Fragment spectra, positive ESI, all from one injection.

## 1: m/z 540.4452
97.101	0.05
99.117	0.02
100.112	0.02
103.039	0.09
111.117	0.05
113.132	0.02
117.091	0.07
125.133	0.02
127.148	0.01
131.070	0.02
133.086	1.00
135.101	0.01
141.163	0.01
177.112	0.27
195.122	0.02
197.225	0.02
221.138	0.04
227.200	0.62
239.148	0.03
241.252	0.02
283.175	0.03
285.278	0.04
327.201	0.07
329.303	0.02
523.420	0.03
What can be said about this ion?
By mass alone: 103.039 C4H7O3+. RT = 18.5 min

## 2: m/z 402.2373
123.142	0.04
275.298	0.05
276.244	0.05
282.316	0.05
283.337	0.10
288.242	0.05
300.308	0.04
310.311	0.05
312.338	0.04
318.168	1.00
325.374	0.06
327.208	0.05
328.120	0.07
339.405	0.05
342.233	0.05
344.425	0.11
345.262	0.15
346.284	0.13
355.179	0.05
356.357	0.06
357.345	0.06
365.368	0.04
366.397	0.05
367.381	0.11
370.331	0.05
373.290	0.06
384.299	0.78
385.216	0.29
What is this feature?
Ion formula probably C22H32N3O4+. RT = 18.8 min

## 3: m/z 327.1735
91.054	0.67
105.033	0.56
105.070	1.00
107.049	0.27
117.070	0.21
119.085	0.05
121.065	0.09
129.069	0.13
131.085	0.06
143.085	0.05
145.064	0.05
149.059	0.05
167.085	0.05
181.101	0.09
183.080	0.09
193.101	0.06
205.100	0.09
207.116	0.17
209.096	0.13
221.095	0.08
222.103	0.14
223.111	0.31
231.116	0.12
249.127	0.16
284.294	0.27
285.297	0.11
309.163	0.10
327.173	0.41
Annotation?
Neutral losses: C6H6 to 249.127. Candidate ion formulas, none certain: C24H23O+ 0.86. Under C24H23O+: fragments: 309.163 C24H21+, 249.127 C18H17O+, 231.116 C18H15+, 223.111 C16H15O+, 221.095 C16H13O+, 209.096 C15H13O+, 207.116 C16H15+, 205.100 C16H13+, 193.101 C15H13+, 183.080 C13H11O+, 181.101 C14H13+, 167.085 C13H11+, 145.064 C10H9O+, 143.085 C11H11+, 131.085 C10H11+, 129.069 C10H9+, 121.065 C8H9O+, 119.085 C9H11+, 117.070 C9H9+, 107.049 C7H7O+, 105.070 C8H9+, 105.033 C7H5O+, 91.054 C7H7+. RT = 19.0 min

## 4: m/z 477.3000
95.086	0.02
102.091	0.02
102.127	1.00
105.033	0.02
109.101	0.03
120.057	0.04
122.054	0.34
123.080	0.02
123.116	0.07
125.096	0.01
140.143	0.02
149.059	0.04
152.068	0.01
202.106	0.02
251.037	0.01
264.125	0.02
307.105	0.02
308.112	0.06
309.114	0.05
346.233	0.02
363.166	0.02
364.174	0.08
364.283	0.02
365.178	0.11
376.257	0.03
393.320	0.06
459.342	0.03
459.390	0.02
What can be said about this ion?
By mass alone: 123.116 C9H15+, 102.127 C6H16N+. RT = 19.0 min

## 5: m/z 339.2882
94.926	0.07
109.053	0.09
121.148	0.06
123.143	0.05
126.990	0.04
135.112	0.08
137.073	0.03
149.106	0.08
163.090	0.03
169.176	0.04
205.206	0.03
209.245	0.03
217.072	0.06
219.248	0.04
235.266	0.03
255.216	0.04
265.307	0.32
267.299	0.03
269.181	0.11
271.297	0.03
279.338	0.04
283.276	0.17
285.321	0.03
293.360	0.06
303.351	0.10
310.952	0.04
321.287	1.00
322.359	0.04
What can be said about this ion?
Ion formula probably C21H39O3+. This scan alone may not settle the call. Some main peaks are unassigned, so the spectrum may be mixed. RT = 19.1 min

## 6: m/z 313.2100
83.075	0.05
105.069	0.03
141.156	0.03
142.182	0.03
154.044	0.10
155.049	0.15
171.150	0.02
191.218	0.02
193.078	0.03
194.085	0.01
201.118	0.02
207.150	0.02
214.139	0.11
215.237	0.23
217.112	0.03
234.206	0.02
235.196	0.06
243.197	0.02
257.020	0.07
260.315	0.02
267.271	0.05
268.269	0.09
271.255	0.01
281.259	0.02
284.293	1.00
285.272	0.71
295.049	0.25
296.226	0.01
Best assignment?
Ion formula probably C19H30NaO2+. This ion alone may not settle the call. Some main peaks are unassigned, so the spectrum may be mixed. RT = 19.1 min

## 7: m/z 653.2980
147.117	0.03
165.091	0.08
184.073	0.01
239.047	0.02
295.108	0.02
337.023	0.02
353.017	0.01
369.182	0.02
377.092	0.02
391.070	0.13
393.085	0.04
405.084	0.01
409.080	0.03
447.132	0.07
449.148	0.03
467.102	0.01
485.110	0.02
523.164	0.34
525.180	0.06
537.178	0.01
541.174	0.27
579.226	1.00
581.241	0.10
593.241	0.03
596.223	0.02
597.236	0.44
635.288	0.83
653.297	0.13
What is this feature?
Neutral losses: H2O to 635.288, C4H8 to 597.236. Candidate ion formulas, none certain: C29H49O16+ 0.83; C42H41N2O5+ 0.11. Top candidate: [M+H]+ of C29H48O16. Under C29H49O16+: peaks explained: 635.288 C29H47O15+, 597.236 C25H41O16+, 581.241 C25H41O15+, 579.226 C25H39O15+, 541.174 C21H33O16+, 525.180 C21H33O15+, 523.164 C21H31O15+, 447.132 C15H27O15+, 393.085 C11H21O15+, 391.070 C11H19O15+, 165.091 C10H13O2+. RT = 19.1 min

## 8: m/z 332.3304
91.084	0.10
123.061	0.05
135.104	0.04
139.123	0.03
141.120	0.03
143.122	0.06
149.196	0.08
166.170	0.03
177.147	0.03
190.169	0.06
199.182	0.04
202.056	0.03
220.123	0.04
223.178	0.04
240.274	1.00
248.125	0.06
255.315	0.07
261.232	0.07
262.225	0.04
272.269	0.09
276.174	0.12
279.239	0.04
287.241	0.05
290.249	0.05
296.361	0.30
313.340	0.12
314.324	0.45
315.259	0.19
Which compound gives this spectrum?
Ion formula probably C23H42N+. RT = 19.2 min

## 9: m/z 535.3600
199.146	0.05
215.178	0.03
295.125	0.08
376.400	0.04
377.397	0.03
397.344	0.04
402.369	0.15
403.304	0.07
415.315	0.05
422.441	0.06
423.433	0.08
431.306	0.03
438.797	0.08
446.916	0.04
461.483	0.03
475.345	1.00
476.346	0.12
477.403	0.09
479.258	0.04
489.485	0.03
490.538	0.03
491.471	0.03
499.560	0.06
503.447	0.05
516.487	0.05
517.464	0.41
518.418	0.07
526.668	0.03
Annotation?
Ion formula probably C31H51O7+. RT = 19.2 min

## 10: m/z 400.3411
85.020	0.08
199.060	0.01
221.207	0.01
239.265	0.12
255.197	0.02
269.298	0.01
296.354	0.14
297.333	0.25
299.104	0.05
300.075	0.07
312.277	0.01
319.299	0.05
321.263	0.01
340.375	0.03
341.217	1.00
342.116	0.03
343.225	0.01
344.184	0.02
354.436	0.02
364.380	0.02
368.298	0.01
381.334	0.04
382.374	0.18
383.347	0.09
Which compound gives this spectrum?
Ion formula probably C23H46NO4+. Some main peaks are unassigned, so the spectrum may be mixed. RT = 19.4 min

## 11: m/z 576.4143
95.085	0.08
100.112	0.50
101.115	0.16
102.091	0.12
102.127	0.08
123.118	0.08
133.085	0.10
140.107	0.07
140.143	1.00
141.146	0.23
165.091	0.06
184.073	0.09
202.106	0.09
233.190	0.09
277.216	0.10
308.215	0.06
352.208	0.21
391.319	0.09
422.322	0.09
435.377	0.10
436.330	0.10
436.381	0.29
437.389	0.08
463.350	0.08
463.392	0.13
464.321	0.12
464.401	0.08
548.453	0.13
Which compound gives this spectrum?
By mass alone: 140.143 C9H18N+, 123.118 C9H15+, 102.127 C6H16N+, 100.112 C6H14N+, 95.085 C7H11+. RT = 19.5 min

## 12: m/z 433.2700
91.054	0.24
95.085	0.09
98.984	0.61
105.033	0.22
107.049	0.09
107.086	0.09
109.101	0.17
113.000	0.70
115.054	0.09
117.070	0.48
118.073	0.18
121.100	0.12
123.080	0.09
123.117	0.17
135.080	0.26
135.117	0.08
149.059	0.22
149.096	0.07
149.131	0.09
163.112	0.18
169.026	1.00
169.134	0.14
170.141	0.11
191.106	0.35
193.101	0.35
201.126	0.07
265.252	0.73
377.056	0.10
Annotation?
By mass alone: 169.134 C9H17N2O+, 163.112 C11H15O+, 135.117 C10H15+, 123.117 C9H15+, 121.100 C9H13+, 117.070 C9H9+, 115.054 C9H7+, 109.101 C8H13+, 107.086 C8H11+, 95.085 C7H11+, 91.054 C7H7+. Possible markers: 91.054 (benzyl or tropylium). RT = 19.6 min

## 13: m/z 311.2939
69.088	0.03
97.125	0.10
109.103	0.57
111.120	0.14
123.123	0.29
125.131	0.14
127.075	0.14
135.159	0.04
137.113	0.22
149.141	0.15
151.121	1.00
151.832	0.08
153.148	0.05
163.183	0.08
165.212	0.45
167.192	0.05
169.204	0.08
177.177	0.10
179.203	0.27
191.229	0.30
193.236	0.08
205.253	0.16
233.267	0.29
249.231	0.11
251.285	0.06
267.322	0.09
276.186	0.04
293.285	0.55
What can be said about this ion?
Ion formula probably C20H39O2+. Some main peaks are unassigned, so the spectrum may be mixed. RT = 20.0 min

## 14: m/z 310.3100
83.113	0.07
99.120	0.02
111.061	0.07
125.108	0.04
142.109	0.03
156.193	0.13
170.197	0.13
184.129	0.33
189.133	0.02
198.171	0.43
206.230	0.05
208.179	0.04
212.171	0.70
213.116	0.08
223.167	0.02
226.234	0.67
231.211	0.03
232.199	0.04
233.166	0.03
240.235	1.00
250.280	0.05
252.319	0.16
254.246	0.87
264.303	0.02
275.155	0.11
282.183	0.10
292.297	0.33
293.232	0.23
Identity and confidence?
Ion formula probably C20H40NO+. This scan alone may not settle the call. Some main peaks are unassigned, so the spectrum may be mixed. RT = 20.3 min

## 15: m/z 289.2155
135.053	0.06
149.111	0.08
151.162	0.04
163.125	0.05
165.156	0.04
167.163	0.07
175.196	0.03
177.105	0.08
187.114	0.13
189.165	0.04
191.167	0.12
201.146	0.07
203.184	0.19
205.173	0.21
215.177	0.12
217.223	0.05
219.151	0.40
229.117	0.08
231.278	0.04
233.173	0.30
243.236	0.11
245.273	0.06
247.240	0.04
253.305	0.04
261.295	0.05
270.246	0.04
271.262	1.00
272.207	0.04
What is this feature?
Ion formula probably C19H29O2+. This scan alone may not settle the call. Some main peaks are unassigned, so the spectrum may be mixed. RT = 20.3 min

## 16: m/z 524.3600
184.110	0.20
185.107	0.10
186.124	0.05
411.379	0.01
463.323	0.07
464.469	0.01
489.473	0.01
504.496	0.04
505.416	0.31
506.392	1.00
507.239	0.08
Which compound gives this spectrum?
Ion formula C26H53NO7P+; adduct and structure open. The selected precursor is its M+2 isotope peak. RT = 20.9 min

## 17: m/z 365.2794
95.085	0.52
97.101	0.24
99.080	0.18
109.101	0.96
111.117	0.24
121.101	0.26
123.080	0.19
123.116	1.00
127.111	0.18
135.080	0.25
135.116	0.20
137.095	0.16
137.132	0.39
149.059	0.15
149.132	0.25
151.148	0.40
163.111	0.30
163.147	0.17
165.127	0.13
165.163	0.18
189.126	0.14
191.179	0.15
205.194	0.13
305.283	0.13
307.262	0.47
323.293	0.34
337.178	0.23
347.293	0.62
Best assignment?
By mass alone: 165.163 C12H21+, 163.147 C12H19+, 151.148 C11H19+, 149.132 C11H17+, 137.132 C10H17+, 135.116 C10H15+, 123.116 C9H15+, 121.101 C9H13+, 111.117 C8H15+, 109.101 C8H13+, 97.101 C7H13+, 95.085 C7H11+. RT = 21.0 min

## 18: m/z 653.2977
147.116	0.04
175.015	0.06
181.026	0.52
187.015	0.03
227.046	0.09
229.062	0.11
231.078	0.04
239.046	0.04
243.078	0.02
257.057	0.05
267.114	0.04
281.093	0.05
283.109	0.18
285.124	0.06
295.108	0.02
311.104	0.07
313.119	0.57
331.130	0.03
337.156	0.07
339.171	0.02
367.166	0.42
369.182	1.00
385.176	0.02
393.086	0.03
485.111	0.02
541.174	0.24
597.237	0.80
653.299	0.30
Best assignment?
Ion formula probably C33H51O9P2+. Estimated probability 0.58. RT = 21.0 min.
Peak assignments: 175.015 C6H8O4P+ | 181.026 C5H10O5P+ | 227.046 C10H12O4P+ | 229.062 C10H14O4P+ | 257.057 C11H14O5P+ | 281.093 C14H18O4P+ | 283.109 C14H20O4P+ | 285.124 C14H22O4P+ | 369.182 C19H30O5P+ | 541.174 C25H35O9P2+ | 597.237 C29H43O9P2+ (C4H8 lost) | 653.299 C33H51O9P2+ precursor

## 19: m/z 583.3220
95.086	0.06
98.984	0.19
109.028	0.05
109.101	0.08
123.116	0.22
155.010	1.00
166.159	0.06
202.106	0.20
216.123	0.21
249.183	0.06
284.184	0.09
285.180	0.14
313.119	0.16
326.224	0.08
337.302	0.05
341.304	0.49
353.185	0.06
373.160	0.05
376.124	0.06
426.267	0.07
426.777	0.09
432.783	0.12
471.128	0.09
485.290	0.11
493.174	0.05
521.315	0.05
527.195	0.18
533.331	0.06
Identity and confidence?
Tentatively the lipid LPI 18:0 (C27H53O12P, [M+H-H2O]+). Estimated probability 0.58. RT = 21.0 min.
Peak assignments: 95.086 C7H11+ | 98.984 H4O4P+ | 109.028 C6H5O2+ | 109.101 C8H13+ | 123.116 C9H15+ | 155.010 C3H8O5P+ | 249.183 C16H25O2+ | 285.180 C12H30O5P+ | 313.119 C15H22O5P+ | 341.304 C21H41O3+ | 373.160 C14H30O9P+

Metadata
Sample origin: Homo sapiens
Mass spectrometer: LTQ Orbitrap Velos
Material: primary human airway epithelial cells
Method: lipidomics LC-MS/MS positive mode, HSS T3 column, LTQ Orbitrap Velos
Time: 48 h
Treatment: mock infection
Data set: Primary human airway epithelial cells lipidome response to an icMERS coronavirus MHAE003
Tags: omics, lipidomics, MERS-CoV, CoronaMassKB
